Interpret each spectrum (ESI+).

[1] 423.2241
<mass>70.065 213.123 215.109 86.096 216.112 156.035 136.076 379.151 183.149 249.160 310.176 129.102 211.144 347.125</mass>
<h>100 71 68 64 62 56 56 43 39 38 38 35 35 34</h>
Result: Likely formula C20H30N4O6 ([M+H]+, ion C20H31N4O6+). It comes off at 1.6 min.
Assigned peaks: 70.065 = C4H8N+; 86.096 = C5H12N+; 129.102 = C6H13N2O+; 136.076 = C8H10NO+; 183.149 = C10H19N2O+; 211.144 = C11H19N2O2+; 213.123 = C10H17N2O3+; 216.112 = C12H14N3O+; 249.160 = C14H21N2O2+; 310.176 = C15H24N3O4+
Chance of each structure for C20H30N4O6 [M+H]+: CC(=O)NC(C)C(=O)N1CCCC1C(=O)N1CCCC1C(=O)N1CCCC1C(=O)O (in silico), p=12%; other, p=88%

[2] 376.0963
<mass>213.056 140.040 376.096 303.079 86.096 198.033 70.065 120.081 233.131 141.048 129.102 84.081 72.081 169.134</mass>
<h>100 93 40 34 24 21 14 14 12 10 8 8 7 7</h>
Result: Tentative formulas, best first: C17H18N3O5S+ (95% of fragment height). The first would be C17H17N3O5S as [M+H]+. If C17H18N3O5S+: fragment formulas: 303.079 C15H15N2O3S+, 141.048 C6H9N2S+, 120.081 C8H10N+, 86.096 C5H12N+, 84.081 C5H10N+, 72.081 C4H10N+, 70.065 C4H8N+. It comes off at 1.7 min.

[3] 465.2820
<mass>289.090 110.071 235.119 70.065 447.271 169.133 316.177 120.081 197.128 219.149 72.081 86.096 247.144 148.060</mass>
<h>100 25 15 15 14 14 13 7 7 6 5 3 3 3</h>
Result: Ion formula C22H37N6O5+; adduct and structure open. A better scan would help confirm this. It comes off at 1.7 min.

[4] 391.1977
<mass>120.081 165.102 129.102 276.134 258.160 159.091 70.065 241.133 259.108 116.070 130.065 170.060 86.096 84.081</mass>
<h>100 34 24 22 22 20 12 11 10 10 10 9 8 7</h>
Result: Tentatively Phe-Gln-Pro, NC(=O)CCC(NC(=O)C(N)Cc1ccccc1)C(=O)N1CCCC1C(=O)O or a related isomer (C19H26N4O5, [M+H]+). Class: Carboxylic acids and derivatives. It comes off at 1.7 min.
Assigned peaks: 70.065 = C4H8N+; 84.081 = C5H10N+; 86.096 = C5H12N+; 116.070 = C5H10NO2+; 120.081 = C8H10N+; 129.102 = C6H13N2O+; 130.065 = C9H8N+; 159.091 = C10H11N2+; 165.102 = C9H13N2O+; 170.060 = C11H8NO+; 241.133 = C15H17N2O+; 258.160 = C15H20N3O+; 259.108 = C14H15N2O3+; 276.134 = C14H18N3O3+
Chance of each structure for C19H26N4O5 [M+H]+: Phe-Gln-Pro, NC(=O)CCC(NC(=O)C(N)Cc1ccccc1)C(=O)N1CCCC1C(=O)O, p=63%; other, p=37%

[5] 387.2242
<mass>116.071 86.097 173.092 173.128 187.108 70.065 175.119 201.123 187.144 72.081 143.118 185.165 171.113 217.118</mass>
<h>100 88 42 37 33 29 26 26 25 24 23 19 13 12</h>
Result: Ion formula probably C17H31N4O6+. It comes off at 1.8 min.
Assigned peaks: 70.065 = C4H8N+; 72.081 = C4H10N+; 86.097 = C5H12N+; 116.071 = C5H10NO2+; 143.118 = C7H15N2O+; 171.113 = C8H15N2O2+; 173.092 = C7H13N2O3+; 173.128 = C8H17N2O2+; 175.119 = C6H15N4O2+; 185.165 = C10H21N2O+; 187.108 = C8H15N2O3+; 187.144 = C9H19N2O2+; 201.123 = C9H17N2O3+; 217.118 = C9H17N2O4+

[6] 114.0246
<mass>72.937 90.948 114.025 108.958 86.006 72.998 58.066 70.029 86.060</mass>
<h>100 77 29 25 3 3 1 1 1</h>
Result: Reads as inorganic or metal-containing ion. It comes off at 1.9 min.

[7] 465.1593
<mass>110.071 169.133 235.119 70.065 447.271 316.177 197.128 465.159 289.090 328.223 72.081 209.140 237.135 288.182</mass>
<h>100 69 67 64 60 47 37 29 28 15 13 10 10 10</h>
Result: Low-mass fragments fit 169.133 C9H17N2O+, 110.071 C5H8N3+, 72.081 C4H10N+, 70.065 C4H8N+. It comes off at 1.9 min.

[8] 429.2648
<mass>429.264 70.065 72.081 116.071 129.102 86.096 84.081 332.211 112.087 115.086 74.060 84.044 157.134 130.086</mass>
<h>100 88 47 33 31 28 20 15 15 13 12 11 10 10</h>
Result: Low-mass fragments fit 157.134 C8H17N2O+, 130.086 C6H12NO2+, 129.102 C6H13N2O+, 116.071 C5H10NO2+, 115.086 C5H11N2O+, 112.087 C5H10N3+, 86.096 C5H12N+, 84.081 C5H10N+, 84.044 C4H6NO+, 74.060 C3H8NO+, 72.081 C4H10N+, 70.065 C4H8N+. It comes off at 1.9 min.

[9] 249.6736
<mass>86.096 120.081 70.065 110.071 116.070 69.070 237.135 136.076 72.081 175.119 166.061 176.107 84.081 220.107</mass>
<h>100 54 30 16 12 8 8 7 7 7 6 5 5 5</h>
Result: No annotation. It comes off at 2.0 min.

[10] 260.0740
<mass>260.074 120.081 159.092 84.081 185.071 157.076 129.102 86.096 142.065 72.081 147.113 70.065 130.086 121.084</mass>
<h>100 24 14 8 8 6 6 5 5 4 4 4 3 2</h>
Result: Low-mass fragments fit 142.065 C10H8N+, 130.086 C6H12NO2+, 120.081 C8H10N+, 72.081 C4H10N+, 70.065 C4H8N+. It comes off at 2.0 min.

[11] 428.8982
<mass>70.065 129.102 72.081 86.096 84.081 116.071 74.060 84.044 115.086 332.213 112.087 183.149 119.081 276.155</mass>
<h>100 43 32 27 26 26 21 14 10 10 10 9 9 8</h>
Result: Low-mass fragments fit 129.102 C6H13N2O+, 119.081 C4H11N2O2+, 116.071 C5H10NO2+, 115.086 C5H11N2O+, 112.087 C5H10N3+, 86.096 C5H12N+, 84.081 C5H10N+, 84.044 C4H6NO+, 74.060 C3H8NO+, 72.081 C4H10N+, 70.065 C4H8N+. It comes off at 2.0 min.

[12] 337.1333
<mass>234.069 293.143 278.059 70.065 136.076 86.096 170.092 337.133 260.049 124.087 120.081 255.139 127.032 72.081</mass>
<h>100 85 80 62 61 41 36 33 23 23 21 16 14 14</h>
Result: Tentative formulas, best first: C15H21N4O3S+ (97% of fragment height). Losses from the precursor: CO2 to 293.143, C3H9N to 278.059. Low-mass fragments fit 170.092 C7H12N3O2+, 136.076 C8H10NO+, 124.087 C6H10N3+, 120.081 C8H10N+, 86.096 C5H12N+, 72.081 C4H10N+, 70.065 C4H8N+. It comes off at 2.0 min.

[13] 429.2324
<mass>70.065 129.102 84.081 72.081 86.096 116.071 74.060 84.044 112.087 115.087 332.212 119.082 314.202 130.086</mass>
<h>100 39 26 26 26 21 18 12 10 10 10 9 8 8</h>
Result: Low-mass fragments fit 130.086 C6H12NO2+, 129.102 C6H13N2O+, 119.082 C4H11N2O2+, 116.071 C5H10NO2+, 115.087 C5H11N2O+, 112.087 C5H10N3+, 86.096 C5H12N+, 84.081 C5H10N+, 84.044 C4H6NO+, 74.060 C3H8NO+, 72.081 C4H10N+, 70.065 C4H8N+. It comes off at 2.0 min.

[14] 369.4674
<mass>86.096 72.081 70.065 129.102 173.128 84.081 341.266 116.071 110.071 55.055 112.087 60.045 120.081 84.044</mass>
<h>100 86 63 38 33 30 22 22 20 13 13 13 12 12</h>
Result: Low-mass fragments fit 129.102 C6H13N2O+, 120.081 C8H10N+, 116.071 C5H10NO2+, 112.087 C5H10N3+, 110.071 C5H8N3+, 86.096 C5H12N+, 84.081 C5H10N+, 84.044 C4H6NO+, 72.081 C4H10N+, 70.065 C4H8N+, 60.045 C2H6NO+. It comes off at 2.0 min.

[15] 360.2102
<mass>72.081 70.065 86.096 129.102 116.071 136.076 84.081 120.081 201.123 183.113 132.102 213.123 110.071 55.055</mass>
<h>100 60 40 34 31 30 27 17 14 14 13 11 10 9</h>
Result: Tentative formulas, best first: C20H30N3OS+ (65% of fragment height). Low-mass fragments fit 136.076 C8H10NO+, 132.102 C6H14NO2+, 129.102 C6H13N2O+, 120.081 C8H10N+, 116.071 C5H10NO2+, 110.071 C5H8N3+, 86.096 C5H12N+, 84.081 C5H10N+, 72.081 C4H10N+, 70.065 C4H8N+. It comes off at 2.1 min.

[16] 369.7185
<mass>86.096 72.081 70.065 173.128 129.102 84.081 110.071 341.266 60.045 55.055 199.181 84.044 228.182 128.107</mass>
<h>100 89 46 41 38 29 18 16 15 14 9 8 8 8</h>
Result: Low-mass fragments fit 129.102 C6H13N2O+, 128.107 C7H14NO+, 110.071 C5H8N3+, 86.096 C5H12N+, 84.081 C5H10N+, 84.044 C4H6NO+, 72.081 C4H10N+, 70.065 C4H8N+, 60.045 C2H6NO+. It comes off at 2.1 min.

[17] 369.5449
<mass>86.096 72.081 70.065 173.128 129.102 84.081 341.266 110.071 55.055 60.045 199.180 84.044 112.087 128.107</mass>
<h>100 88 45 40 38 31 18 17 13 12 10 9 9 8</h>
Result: Low-mass fragments fit 129.102 C6H13N2O+, 128.107 C7H14NO+, 112.087 C5H10N3+, 110.071 C5H8N3+, 86.096 C5H12N+, 84.081 C5H10N+, 84.044 C4H6NO+, 72.081 C4H10N+, 70.065 C4H8N+, 60.045 C2H6NO+. It comes off at 2.1 min.

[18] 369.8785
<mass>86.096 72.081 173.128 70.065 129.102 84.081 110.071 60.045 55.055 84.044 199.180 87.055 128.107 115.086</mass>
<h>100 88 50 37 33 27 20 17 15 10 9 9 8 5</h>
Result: Low-mass fragments fit 129.102 C6H13N2O+, 128.107 C7H14NO+, 115.086 C5H11N2O+, 110.071 C5H8N3+, 87.055 C3H7N2O+, 86.096 C5H12N+, 84.081 C5H10N+, 84.044 C4H6NO+, 72.081 C4H10N+, 70.065 C4H8N+, 60.045 C2H6NO+. It comes off at 2.1 min.

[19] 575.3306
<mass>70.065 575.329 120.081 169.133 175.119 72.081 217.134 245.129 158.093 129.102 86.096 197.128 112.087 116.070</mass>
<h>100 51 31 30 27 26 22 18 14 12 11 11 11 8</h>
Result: Likely formula C27H42N8O6 ([M+H]+, ion C27H43N8O6+). Class: Polypeptides. It comes off at 2.1 min.
Assigned peaks: 70.065 = C4H8N+; 72.081 = C4H10N+; 86.096 = C5H12N+; 112.087 = C5H10N3+; 116.070 = C5H10NO2+; 120.081 = C8H10N+; 129.102 = C6H13N2O+; 158.093 = C6H12N3O2+; 169.133 = C9H17N2O+; 175.119 = C6H15N4O2+; 197.128 = C10H17N2O2+; 217.134 = C13H17N2O+; 245.129 = C14H17N2O2+; 575.329 = precursor

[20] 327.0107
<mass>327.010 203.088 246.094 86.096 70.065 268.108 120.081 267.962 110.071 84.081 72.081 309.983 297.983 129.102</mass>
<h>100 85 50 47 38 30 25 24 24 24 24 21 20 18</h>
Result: Losses from the precursor: NH3 to 309.983. Low-mass fragments fit 120.081 C8H10N+, 110.071 C5H8N3+, 86.096 C5H12N+, 84.081 C5H10N+, 72.081 C4H10N+, 70.065 C4H8N+. It comes off at 2.2 min.

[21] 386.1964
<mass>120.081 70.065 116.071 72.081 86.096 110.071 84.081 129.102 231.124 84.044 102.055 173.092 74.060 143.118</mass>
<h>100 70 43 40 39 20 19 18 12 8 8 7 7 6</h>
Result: Low-mass fragments fit 173.092 C7H13N2O3+, 143.118 C7H15N2O+, 129.102 C6H13N2O+, 120.081 C8H10N+, 116.071 C5H10NO2+, 110.071 C5H8N3+, 102.055 C4H8NO2+, 86.096 C5H12N+, 84.081 C5H10N+, 84.044 C4H6NO+, 74.060 C3H8NO+, 72.081 C4H10N+, 70.065 C4H8N+. It comes off at 2.2 min.

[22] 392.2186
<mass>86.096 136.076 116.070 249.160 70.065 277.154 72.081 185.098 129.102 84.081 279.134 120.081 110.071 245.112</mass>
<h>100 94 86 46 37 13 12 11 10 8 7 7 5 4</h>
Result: Likely formula C20H29N3O5 ([M+H]+, ion C20H30N3O5+). Class: Carboxylic acids and derivatives. It comes off at 2.2 min.
Assigned peaks: 70.065 = C4H8N+; 72.081 = C4H10N+; 84.081 = C5H10N+; 86.096 = C5H12N+; 110.071 = C5H8N3+; 116.070 = C5H10NO2+; 120.081 = C8H10N+; 129.102 = C6H13N2O+; 136.076 = C8H10NO+; 245.112 = C10H17N2O5+; 249.160 = C14H21N2O2+; 277.154 = C15H21N2O3+; 279.134 = C14H19N2O4+
Chance of each structure for C20H29N3O5 [M+H]+: Leu-Tyr-Pro, CC(C)CC(N)C(=O)NC(Cc1ccc(O)cc1)C(=O)N1CCCC1C(=O)O, p=20%; Ile-Tyr-Pro, CCC(C)C(N)C(=O)NC(Cc1ccc(O)cc1)C(=O)N1CCCC1C(=O)O, p=11%; other, p=69%

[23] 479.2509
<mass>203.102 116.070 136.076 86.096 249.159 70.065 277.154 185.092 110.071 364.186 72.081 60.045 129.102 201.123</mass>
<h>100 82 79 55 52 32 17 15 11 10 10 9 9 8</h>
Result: Low-mass fragments fit 136.076 C8H10NO+, 129.102 C6H13N2O+, 116.070 C5H10NO2+, 110.071 C5H8N3+, 86.096 C5H12N+, 72.081 C4H10N+, 70.065 C4H8N+, 60.045 C2H6NO+. It comes off at 2.2 min.

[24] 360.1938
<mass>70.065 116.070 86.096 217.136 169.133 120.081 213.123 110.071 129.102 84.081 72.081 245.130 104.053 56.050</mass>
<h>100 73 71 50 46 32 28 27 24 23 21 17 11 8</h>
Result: Low-mass fragments fit 169.133 C9H17N2O+, 129.102 C6H13N2O+, 120.081 C8H10N+, 116.070 C5H10NO2+, 110.071 C5H8N3+, 86.096 C5H12N+, 84.081 C5H10N+, 72.081 C4H10N+, 70.065 C4H8N+, 56.050 C3H6N+. It comes off at 2.2 min.

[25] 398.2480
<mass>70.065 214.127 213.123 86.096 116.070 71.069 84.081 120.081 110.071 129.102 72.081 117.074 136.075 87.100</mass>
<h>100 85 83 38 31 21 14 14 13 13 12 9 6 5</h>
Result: Likely formula C19H32N4O5 ([M+H]+, ion C19H33N4O5+). Class: Polypeptides. The selected precursor is its M+1 isotope peak. It comes off at 2.2 min.

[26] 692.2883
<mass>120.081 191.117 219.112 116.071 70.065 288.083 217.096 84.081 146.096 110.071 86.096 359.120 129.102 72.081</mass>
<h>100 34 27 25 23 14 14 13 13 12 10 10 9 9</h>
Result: Low-mass fragments fit 146.096 C10H12N+, 129.102 C6H13N2O+, 120.081 C8H10N+, 116.071 C5H10NO2+, 110.071 C5H8N3+, 86.096 C5H12N+, 84.081 C5H10N+, 72.081 C4H10N+, 70.065 C4H8N+. It comes off at 2.2 min.

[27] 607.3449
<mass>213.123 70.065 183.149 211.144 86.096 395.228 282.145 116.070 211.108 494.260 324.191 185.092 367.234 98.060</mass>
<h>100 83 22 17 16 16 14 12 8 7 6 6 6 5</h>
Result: Low-mass fragments fit 116.070 C5H10NO2+, 86.096 C5H12N+, 70.065 C4H8N+. It comes off at 2.3 min.

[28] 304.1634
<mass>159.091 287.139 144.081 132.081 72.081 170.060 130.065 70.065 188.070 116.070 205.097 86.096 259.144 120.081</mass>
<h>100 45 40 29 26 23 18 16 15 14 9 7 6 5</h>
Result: Low-mass fragments fit 159.091 C10H11N2+, 144.081 C10H10N+, 132.081 C9H10N+, 130.065 C9H8N+, 116.070 C5H10NO2+, 86.096 C5H12N+, 72.081 C4H10N+, 70.065 C4H8N+. It comes off at 2.3 min.

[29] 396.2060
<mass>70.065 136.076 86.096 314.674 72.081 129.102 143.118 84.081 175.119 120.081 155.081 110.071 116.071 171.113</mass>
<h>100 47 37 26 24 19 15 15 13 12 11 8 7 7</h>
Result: Tentative formulas, best first: C18H30N5O3S+ (93% of fragment height). Low-mass fragments fit 171.113 C8H15N2O2+, 155.081 C7H11N2O2+, 143.118 C7H15N2O+, 136.076 C8H10NO+, 129.102 C6H13N2O+, 120.081 C8H10N+, 116.071 C5H10NO2+, 110.071 C5H8N3+, 86.096 C5H12N+, 84.081 C5H10N+, 72.081 C4H10N+, 70.065 C4H8N+. It comes off at 2.3 min.

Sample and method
Source given for the study: environmental samples
Instrument: Q Exactive
Preparation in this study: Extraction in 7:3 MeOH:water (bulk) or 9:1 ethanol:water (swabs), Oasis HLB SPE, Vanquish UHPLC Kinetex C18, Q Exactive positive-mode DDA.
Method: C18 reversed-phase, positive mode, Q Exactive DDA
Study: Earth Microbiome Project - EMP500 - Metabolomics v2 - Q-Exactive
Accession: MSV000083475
